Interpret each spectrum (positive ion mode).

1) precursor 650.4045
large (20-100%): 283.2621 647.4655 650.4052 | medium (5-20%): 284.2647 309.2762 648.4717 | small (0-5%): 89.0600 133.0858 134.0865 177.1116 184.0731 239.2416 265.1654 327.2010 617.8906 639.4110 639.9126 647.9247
Fragments with one fitting formula: 133.0858 C6H13O3+, 89.0600 C4H9O2+. Eluted at 6.9 min.

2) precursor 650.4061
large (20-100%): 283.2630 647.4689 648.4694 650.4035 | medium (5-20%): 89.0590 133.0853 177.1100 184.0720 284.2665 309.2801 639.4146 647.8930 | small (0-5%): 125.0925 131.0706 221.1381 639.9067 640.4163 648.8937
Fragments with one fitting formula: 131.0706 C6H11O3+, 89.0590 C4H9O2+. Eluted at 6.9 min.

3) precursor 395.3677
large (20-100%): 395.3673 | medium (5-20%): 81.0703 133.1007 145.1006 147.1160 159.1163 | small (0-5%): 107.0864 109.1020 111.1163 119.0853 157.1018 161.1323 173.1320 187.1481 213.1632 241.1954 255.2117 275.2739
Tentative composition C29H47+. Class: Steroids and steroid derivatives. Eluted at 6.9 min.
Peaks: 81.0703 C6H9+ | 109.1020 C8H13+ | 111.1163 C8H15+ | 119.0853 C9H11+ | 133.1007 C10H13+ | 145.1006 C11H13+ | 147.1160 C11H15+ | 157.1018 C12H13+ | 159.1163 C12H15+ | 161.1323 C12H17+ | 173.1320 C13H17+ | 187.1481 C14H19+ | 213.1632 C16H21+ (C13H26 lost) | 241.1954 C18H25+ (C11H22 lost) | 275.2739 C20H35+ (C9H12 lost) | 395.3673 precursor
Possible structures (probability): Ikshusterol, CCC(CCC(C)C1CCC2C3C(O)C=C4CC(O)CCC4(C)C3CCC12C)C(C)C as [M+H-2H2O]+: 19% | Stigmast-4-ene-3,6-diol, CCC(CCC(C)C1CCC2C3CC(O)C4=CC(O)CCC4(C)C3CCC12C)C(C)C as [M+H-2H2O]+: 4% | CCC(CCC(C)C1CCC2C3C=CC4=CC=CCC4(C)C3CCC12C)C(C)C as [M+H]+: 4% | something else: 73%

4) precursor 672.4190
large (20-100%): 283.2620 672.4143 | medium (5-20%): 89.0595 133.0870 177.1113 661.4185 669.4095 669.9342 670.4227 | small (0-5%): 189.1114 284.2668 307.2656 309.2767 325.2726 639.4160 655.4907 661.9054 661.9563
Fragments with one fitting formula: 89.0595 C4H9O2+. Eluted at 6.9 min.

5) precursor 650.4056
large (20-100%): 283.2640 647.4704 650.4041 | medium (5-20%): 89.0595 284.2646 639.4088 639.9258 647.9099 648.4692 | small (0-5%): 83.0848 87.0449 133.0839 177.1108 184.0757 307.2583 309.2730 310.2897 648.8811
Fragments with one fitting formula: 89.0595 C4H9O2+, 83.0848 C6H11+. Eluted at 6.9 min.

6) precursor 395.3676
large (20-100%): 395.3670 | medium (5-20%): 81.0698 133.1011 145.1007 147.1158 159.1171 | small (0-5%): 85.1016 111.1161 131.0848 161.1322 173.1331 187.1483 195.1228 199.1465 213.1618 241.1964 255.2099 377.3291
Tentative composition C29H47+. Class: Steroids and steroid derivatives. Eluted at 6.8 min.
Peaks: 81.0698 C6H9+ | 85.1016 C6H13+ | 111.1161 C8H15+ | 131.0848 C10H11+ | 133.1011 C10H13+ | 145.1007 C11H13+ | 147.1158 C11H15+ | 159.1171 C12H15+ | 161.1322 C12H17+ | 173.1331 C13H17+ | 187.1483 C14H19+ | 255.2099 C19H27+ (C10H20 lost) | 395.3670 precursor
Possible structures (probability): Ikshusterol, CCC(CCC(C)C1CCC2C3C(O)C=C4CC(O)CCC4(C)C3CCC12C)C(C)C as [M+H-2H2O]+: 19% | Stigmast-4-ene-3,6-diol, CCC(CCC(C)C1CCC2C3CC(O)C4=CC(O)CCC4(C)C3CCC12C)C(C)C as [M+H-2H2O]+: 4% | CCC(CCC(C)C1CCC2C3C=CC4=CC=CCC4(C)C3CCC12C)C(C)C as [M+H]+: 4% | something else: 73%

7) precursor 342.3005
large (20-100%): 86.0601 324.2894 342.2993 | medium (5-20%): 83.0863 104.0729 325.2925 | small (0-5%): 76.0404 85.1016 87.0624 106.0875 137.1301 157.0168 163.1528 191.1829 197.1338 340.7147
Tentative composition C20H40NO3+. A better scan would help confirm this. Eluted at 6.9 min.
Peaks: 83.0863 C6H11+ | 86.0601 C4H8NO+ | 324.2894 C20H38NO2+ (H2O lost) | 342.2993 precursor

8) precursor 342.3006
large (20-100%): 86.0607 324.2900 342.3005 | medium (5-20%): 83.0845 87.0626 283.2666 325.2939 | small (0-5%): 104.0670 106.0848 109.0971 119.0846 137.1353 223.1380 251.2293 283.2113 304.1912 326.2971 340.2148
Tentative composition C20H40NO3+. A better scan would help confirm this. Eluted at 6.9 min.
Peaks: 83.0845 C6H11+ | 86.0607 C4H8NO+ | 119.0846 C9H11+ | 324.2900 C20H38NO2+ (H2O lost) | 342.3005 precursor
